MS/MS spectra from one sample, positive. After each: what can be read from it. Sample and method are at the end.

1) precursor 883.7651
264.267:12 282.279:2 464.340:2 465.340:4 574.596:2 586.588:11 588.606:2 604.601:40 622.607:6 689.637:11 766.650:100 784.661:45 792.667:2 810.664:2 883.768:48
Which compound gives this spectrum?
A weak lead: HexCer 46:2;O2, C52H99NO8, [M+NH4]+. Observed at 478 s.
Peaks: 264.267: C18H34N+ | 586.588: C40H76NO+ | 604.601: C40H78NO2+ | 689.637: C40H85N2O6+ | 766.650: C46H88NO7+ | 784.661: C46H90NO8+ (loss of C6H13N) | 883.768: C52H103N2O8+ precursor

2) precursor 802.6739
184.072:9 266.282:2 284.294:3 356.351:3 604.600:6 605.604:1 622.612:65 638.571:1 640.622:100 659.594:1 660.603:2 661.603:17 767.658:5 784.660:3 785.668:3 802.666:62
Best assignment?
Mass differences fit C6H10O5 to 640.622, C6H12O6 to 622.612. Observed at 482 s.

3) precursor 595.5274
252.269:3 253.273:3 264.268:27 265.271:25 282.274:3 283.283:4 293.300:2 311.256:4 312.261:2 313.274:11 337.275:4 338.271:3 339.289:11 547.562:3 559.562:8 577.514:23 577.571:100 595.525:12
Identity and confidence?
Ion formula probably C37H71O5+. Much of the strong signal is not assigned to this ion. Observed at 484 s.

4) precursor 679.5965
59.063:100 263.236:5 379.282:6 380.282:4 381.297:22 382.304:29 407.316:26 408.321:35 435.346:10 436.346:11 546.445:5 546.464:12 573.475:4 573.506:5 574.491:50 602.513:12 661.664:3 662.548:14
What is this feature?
Composition C41H79N2O5+; not identified further. This ion alone may not settle the call. Observed at 486 s.
Peaks: 263.236: C18H31O+ | 379.282: C23H39O4+ | 380.282: C22H38NO4+ | 381.297: C23H41O4+ | 407.316: C25H43O4+ | 435.346: C27H47O4+ | 436.346: C26H46NO4+ | 602.513: C38H68NO4+ (loss of C3H11NO)

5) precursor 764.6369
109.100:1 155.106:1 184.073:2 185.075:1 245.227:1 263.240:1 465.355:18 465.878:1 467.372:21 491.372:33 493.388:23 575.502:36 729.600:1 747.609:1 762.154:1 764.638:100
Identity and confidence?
C46H86NO7+; most likely C46H82O7 as [M+NH4]+. No structure assigned. Likely class: Glycerolipids. Observed at 490 s.
Peaks: 465.355: C28H49O5+ | 467.372: C28H51O5+ | 491.372: C30H51O5+ | 493.388: C30H53O5+ | 575.502: C37H67O4+ | 764.638: C46H86NO7+ precursor

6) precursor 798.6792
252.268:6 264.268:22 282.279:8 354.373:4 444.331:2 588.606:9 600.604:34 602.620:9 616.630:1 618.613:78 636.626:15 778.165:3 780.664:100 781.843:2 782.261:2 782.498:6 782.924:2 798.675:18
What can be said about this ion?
Composition C47H92NO8+; not identified further. Likely class: Sphingolipids. Observed at 490 s.
Peaks: 252.268: C17H34N+ | 264.268: C18H34N+ | 282.279: C18H36NO+ | 588.606: C40H78NO+ | 600.604: C41H78NO+ | 602.620: C41H80NO+ | 618.613: C41H80NO2+ | 636.626: C41H82NO3+ | 798.675: C47H92NO8+ precursor

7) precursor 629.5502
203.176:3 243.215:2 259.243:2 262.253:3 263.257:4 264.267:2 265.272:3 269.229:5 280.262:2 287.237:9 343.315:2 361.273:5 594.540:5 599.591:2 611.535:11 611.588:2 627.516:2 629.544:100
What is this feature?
Not annotated. Observed at 492 s.

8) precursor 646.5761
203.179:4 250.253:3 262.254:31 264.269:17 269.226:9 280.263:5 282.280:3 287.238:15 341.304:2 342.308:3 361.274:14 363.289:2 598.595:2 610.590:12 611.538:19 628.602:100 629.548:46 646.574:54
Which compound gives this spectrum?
Composition C41H76NO4+; not identified further. Likely class: Glycerolipids. Observed at 492 s.
Peaks: 203.179: C15H23+ | 262.254: C18H32N+ | 264.269: C18H34N+ | 269.226: C20H29+ | 280.263: C18H34NO+ | 287.238: C20H31O+ | 361.274: C23H37O3+ | 611.538: C41H71O3+ (loss of H2O + NH3) | 629.548: C41H73O4+ (loss of NH3) | 646.574: C41H76NO4+ precursor

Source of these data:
Species: Mus musculus
Study design: Male mice of three strains (BKS, BL6, BTBR) with wild-type or db/+ or ob/+ genotypes were fed a control diet or a 54% lard high-fat diet for about 32 weeks. Lipidomics of sciatic nerve was used to find lipid changes linked to diet-induced peripheral neuropathy.
This injection: genotype: wild type; strain: BTBR; treatment: control diet; time: 36 weeks of age; material: sciatic nerve; method: QTOF positive mode
Project: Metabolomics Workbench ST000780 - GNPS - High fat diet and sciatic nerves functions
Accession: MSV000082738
